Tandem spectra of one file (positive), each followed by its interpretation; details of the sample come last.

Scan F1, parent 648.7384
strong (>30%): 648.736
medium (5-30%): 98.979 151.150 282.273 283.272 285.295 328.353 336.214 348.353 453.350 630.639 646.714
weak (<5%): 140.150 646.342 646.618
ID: Best ion formula, uncertain: C45H94N+. A better scan would help confirm this. Retention 10.0 min.

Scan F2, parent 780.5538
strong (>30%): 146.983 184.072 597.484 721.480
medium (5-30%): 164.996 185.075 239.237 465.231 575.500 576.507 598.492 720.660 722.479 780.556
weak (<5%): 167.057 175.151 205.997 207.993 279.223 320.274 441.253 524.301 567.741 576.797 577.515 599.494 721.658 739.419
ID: Tentatively the lipid PC 34:2 (C42H80NO8P, [M+Na]+). Retention 10.5 min.
Assigned peaks: m/z 146.983 C2H5NaO4P+; m/z 239.237 C16H31O+; m/z 598.492 C33H70NNaO4P+; m/z 721.480 C39H71NaO8P+ loss of C3H9N; m/z 722.479 C38H70NNaO8P+ loss of C4H10; m/z 780.556 precursor

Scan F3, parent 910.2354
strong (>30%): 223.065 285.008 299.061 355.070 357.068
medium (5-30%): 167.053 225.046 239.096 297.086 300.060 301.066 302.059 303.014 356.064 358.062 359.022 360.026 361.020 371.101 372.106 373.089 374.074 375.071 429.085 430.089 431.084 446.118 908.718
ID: Reads as siloxane background ion. A better scan would help confirm this. Retention 11.0 min.

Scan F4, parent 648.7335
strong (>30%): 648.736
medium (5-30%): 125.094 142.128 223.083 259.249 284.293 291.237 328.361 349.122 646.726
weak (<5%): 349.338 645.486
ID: Best ion formula, uncertain: C45H94N+. A better scan would help confirm this. Retention 11.1 min.

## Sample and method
Mass spectrometer: maXis
Sample metadata: method: C18 reversed phase, ESI positive, maXis Q-TOF; run type: blank
Data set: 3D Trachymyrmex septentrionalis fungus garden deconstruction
